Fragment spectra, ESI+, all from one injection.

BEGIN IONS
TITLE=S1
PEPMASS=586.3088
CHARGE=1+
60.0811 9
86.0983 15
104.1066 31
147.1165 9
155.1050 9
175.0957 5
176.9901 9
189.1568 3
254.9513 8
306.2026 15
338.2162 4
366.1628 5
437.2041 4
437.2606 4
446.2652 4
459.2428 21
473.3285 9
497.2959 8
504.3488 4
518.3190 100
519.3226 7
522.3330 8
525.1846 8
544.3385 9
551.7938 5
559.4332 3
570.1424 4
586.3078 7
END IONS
By mass alone: 147.1165 C11H15+, 104.1066 C5H14NO+, 60.0811 C3H10N+. Often a marker: 104.1066 (choline); isomers are possible. Formula: undetermined. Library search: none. Eluted at 11.5 min.

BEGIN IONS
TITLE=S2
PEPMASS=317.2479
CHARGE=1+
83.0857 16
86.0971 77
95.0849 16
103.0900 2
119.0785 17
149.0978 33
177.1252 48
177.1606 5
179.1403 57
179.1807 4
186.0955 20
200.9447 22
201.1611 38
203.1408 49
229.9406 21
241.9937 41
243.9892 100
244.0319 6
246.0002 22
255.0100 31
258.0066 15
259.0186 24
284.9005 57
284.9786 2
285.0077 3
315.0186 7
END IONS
By mass alone: 95.0849 C7H11+, 83.0857 C6H11+. Formula: undetermined. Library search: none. Eluted at 11.4 min.

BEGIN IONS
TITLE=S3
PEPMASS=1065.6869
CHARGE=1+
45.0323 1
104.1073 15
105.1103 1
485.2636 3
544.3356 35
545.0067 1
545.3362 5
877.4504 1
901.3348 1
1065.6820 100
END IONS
The ion is C52H104N2NaO14P2+. Eluted at 11.5 min.

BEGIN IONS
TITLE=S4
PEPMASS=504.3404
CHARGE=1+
86.0966 13 C5H12N+
104.1072 77 C5H14NO+
341.3039 4
443.2524 5
445.2682 100 C21H43NaO6P+ loss of C3H9N
446.2703 10
461.2636 41
462.2659 5
468.3898 2
504.3407 69 precursor
END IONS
Tentatively the lipid LPC O-16:0 (C24H52NO6P, [M+Na]+). Confidence 0.60. Eluted at 11.7 min.

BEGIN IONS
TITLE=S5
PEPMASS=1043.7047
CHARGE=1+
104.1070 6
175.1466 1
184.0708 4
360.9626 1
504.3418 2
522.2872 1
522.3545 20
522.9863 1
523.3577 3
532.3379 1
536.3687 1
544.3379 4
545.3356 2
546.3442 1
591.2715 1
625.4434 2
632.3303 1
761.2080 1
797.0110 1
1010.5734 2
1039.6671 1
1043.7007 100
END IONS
The ion is C52H105N2O14P2+. Eluted at 11.5 min.

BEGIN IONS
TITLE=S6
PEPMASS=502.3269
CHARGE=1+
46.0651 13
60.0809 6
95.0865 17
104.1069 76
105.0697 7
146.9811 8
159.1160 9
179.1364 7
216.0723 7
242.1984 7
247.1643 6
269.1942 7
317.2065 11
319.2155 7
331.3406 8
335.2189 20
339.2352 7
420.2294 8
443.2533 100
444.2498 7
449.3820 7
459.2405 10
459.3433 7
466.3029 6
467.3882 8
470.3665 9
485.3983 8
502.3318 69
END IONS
Mass differences fit C3H9N to 443.2533. By mass alone: 159.1160 C12H15+, 105.0697 C8H9+, 104.1069 C5H14NO+, 60.0809 C3H10N+, 46.0651 C2H8N+. Often a marker: 104.1069 (choline); isomers are possible. Formula: undetermined. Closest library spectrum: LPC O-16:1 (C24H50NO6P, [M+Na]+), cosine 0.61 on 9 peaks; too weak to name it. Eluted at 11.6 min.

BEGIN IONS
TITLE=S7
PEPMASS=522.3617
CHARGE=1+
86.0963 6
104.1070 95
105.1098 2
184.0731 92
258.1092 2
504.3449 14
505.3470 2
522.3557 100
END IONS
By mass alone: 104.1070 C5H14NO+, 86.0963 C5H12N+. Often a marker: 104.1070 (choline); isomers are possible. Formula: undetermined. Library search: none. Eluted at 11.5 min.

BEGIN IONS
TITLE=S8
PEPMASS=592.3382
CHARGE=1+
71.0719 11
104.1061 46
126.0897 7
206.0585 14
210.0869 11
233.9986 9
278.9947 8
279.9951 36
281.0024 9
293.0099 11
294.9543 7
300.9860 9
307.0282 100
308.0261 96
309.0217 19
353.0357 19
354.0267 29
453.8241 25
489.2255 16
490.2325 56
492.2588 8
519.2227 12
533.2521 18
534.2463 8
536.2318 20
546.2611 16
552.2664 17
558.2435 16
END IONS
The ion is C30H52NNaO7P+. This ion alone may not settle the call. Eluted at 11.4 min.

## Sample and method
Sample origin: Homo sapiens
Mass spectrometer: 6545 Q-TOF LC/MS
Sample: method: reversed-phase LC; dose: 5 uL injection
Study: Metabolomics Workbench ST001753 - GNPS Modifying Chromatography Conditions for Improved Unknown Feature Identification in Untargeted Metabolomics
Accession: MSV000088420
